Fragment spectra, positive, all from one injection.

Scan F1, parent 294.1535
115.0389	150	C5H7O3+
129.0180	146	C5H5O4+
133.0495	73	C5H9O4+
157.0491	999	C7H9O4+
158.0525	44
Assignment: [M+NH4]+ of C12H20O7, probably Triethyl citrate, CCOC(=O)CC(O)(CC(=O)OCC)C(=O)OCC. Class: Carboxylic acids and derivatives. (p = 0.88). Observed at 7.2 min.
Structure candidates for C12H20O7 [M+NH4]+, most likely first: 0.88 Triethyl citrate, CCOC(=O)CC(O)(CC(=O)OCC)C(=O)OCC | 0.12 not listed

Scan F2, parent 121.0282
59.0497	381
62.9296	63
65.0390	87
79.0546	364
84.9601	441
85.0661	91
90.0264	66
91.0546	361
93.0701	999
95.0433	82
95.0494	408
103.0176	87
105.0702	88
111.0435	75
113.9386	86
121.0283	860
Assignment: Tentative composition C7H5O2+. A better scan would help confirm this. Much of the strong signal is not assigned to this ion. Observed at 7.2 min.

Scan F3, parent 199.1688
55.0547	57	C4H7+
67.0547	49	C5H7+
69.0704	999	C5H9+
74.0969	180
83.0860	86	C6H11+
96.9611	122
100.0756	71
106.9920	57
107.0857	47	C8H11+
111.1169	530	C8H15+
113.9637	60
114.9716	113
121.1010	53	C9H13+
128.9506	149
135.9450	71
158.0027	47
158.9606	67
163.1474	44	C12H19+
Assignment: Ion C12H23O2+, likely [M+H]+ of C12H22O2; structure open. (p = 0.88). Observed at 7.3 min.

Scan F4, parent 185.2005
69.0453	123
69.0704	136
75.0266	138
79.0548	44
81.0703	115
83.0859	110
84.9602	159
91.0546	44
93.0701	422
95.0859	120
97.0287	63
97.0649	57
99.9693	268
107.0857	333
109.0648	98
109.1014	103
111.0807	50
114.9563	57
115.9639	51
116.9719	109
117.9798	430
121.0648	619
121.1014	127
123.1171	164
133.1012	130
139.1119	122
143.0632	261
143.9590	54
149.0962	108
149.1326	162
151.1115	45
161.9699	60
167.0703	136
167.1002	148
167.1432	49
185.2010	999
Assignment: By mass alone: 83.0859 C6H11+, 69.0704 C5H9+. Observed at 7.2 min.

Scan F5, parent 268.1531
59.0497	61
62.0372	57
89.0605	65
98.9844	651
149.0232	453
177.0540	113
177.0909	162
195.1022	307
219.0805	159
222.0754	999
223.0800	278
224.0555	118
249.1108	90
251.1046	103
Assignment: Tentative composition C14H22NO4+. Another ion of the same compound would help confirm this. Much of the strong signal is not assigned to this ion. Observed at 7.2 min.

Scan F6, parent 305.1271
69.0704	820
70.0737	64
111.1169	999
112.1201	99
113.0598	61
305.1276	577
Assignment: By mass alone: 113.0598 C6H9O2+, 111.1169 C8H15+, 69.0704 C5H9+. Tentative formulas, best first: C19H17N2O2+ (53% of fragment height); C11H21N4O4S+ (62% of fragment height). Observed at 7.3 min.

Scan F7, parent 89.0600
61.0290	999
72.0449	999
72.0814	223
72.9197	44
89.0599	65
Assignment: Mass differences fit C2H4 to 61.0290. By mass alone: 61.0290 C2H5O2+. Observed at 7.2 min.

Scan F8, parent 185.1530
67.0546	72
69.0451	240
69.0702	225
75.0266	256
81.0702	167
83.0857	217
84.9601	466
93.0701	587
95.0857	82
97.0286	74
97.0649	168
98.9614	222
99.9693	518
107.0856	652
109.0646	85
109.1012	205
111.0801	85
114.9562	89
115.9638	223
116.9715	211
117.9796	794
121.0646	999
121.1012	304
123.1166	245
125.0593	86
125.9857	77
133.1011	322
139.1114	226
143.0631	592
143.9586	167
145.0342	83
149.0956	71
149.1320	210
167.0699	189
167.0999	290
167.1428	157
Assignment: Ion C11H21O2+, likely [M+H]+ of C11H20O2; structure open. Observed at 7.2 min.

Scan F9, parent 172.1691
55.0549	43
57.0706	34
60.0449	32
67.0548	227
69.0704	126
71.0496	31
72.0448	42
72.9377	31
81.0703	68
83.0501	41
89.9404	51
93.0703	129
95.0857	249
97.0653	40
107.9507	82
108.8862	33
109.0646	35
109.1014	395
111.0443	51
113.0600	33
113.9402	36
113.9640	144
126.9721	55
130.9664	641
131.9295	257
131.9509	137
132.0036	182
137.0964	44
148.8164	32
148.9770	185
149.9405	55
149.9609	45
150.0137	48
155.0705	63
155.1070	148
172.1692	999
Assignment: Tentative composition C10H22NO+. Observed at 7.3 min.

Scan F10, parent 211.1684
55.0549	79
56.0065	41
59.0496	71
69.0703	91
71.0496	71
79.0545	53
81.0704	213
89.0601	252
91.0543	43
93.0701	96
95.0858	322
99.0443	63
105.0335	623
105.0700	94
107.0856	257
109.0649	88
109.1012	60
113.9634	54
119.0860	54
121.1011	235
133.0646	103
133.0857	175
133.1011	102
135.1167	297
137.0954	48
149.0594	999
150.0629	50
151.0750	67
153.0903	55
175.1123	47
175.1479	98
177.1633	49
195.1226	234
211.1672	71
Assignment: Ion C13H23O2+, likely [M+H]+ of C13H22O2; structure open. Observed at 7.3 min.

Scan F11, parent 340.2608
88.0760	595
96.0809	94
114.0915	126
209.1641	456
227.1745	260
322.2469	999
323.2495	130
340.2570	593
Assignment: By mass alone: 114.0915 C6H12NO+, 96.0809 C6H10N+, 88.0760 C4H10NO+. Observed at 7.3 min.

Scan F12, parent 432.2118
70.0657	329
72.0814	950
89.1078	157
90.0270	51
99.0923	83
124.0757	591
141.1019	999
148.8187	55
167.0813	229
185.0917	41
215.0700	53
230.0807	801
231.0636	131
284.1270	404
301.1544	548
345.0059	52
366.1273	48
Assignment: Tentative formulas, best first: C22H30N3O6+ (85% of fragment height). If right, neutral C22H29N3O6, [M+H]+. Under C22H30N3O6+: peaks explained: 301.1544 C17H21N2O3+, 284.1270 C17H18NO3+, 230.0807 C13H12NO3+, 215.0700 C13H11O3+, 185.0917 C8H13N2O3+, 167.0813 C8H11N2O2+, 141.1019 C7H13N2O+, 124.0757 C7H10NO+, 99.0923 C5H11N2+, 89.1078 C4H13N2+, 72.0814 C4H10N+, 70.0657 C4H8N+. Observed at 7.3 min.

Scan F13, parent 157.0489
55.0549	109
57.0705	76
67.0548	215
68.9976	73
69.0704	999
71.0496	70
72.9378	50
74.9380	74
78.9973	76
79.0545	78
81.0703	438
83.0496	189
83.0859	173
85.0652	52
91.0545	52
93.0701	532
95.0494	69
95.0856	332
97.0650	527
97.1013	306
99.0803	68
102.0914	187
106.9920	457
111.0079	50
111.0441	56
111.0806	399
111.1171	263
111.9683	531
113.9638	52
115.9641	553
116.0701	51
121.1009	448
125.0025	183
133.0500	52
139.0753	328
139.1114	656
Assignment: The ion is C7H9O4+. A better scan would help confirm this. Much of the strong signal is not assigned to this ion. Observed at 7.3 min.

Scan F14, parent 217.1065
55.0548	91	C4H7+
69.0704	910	C5H9+
72.9377	40
73.0652	45	C4H9O+
83.0494	149	C5H7O+
83.0860	46	C6H11+
89.0601	140	C4H9O2+
90.9479	95
101.0599	81	C5H9O2+
111.0441	426	C6H7O2+
111.1169	615	C8H15+
128.9507	44
129.0695	251
129.1273	88	C8H17O+
130.9788	261
132.9944	437
148.9890	210
151.0050	49
155.0698	999	C8H11O3+
157.9663	97
158.9734	243
173.0805	902	C8H13O4+
176.9841	782
194.9958	40
199.0964	94	C10H15O4+
217.1061	616	precursor
Assignment: Ion C10H17O5+, likely [M+H]+ of C10H16O5; structure open. (p = 0.86). Observed at 7.3 min.
Structure candidates, most likely first: 0.30 Lactone G (AA-DEG), O=C1CCCCC(=O)OCCOCCO1 as [M+H]+ | 0.10 bis(2-hydroxyethyl) hexanedioate, O=C(CCCCC(=O)OCCO)OCCO as [M+H-H2O]+ | 0.03 6-[2-(2-hydroxyethoxy)ethoxy]-6-oxohexanoic acid, O=C(O)CCCCC(=O)OCCOCCO as [M+H-H2O]+ | 0.57 not listed

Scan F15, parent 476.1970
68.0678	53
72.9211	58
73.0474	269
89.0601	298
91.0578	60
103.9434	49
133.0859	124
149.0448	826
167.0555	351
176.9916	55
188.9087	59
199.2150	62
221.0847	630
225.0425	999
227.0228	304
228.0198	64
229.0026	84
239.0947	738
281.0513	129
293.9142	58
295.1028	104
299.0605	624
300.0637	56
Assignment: By mass alone: 133.0859 C6H13O3+, 89.0601 C4H9O2+. Commonly read as 89.0601 (polyethylene glycol unit), though other structures fit. Observed at 7.2 min.

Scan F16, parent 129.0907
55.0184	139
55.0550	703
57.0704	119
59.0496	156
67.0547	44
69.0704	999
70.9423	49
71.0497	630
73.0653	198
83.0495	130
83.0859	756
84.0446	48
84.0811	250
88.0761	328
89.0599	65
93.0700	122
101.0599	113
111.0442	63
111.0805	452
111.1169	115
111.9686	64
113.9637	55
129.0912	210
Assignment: Mass differences fit H2O to 111.0805, CH2O2 to 83.0859, C2H6O to 83.0495, C2H4O2 to 69.0704. By mass alone: 111.0805 C7H11O+, 101.0599 C5H9O2+, 89.0599 C4H9O2+, 88.0761 C4H10NO+, 84.0811 C5H10N+, 83.0859 C6H11+, 83.0495 C5H7O+, 73.0653 C4H9O+, 71.0497 C4H7O+, 69.0704 C5H9+, 59.0496 C3H7O+, 57.0704 C4H9+, 55.0184 C3H3O+. Commonly read as 84.0811 (lysine or pipecolate immonium), though other structures fit. Observed at 7.3 min.

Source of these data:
Listed for the study as a whole: Bacteria, Fungi
Mass spectrometer: Q Exactive Plus
Preparation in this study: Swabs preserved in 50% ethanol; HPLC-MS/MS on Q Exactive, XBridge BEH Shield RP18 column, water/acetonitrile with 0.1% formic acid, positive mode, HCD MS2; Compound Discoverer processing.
Material: building material coupon swab
Setting: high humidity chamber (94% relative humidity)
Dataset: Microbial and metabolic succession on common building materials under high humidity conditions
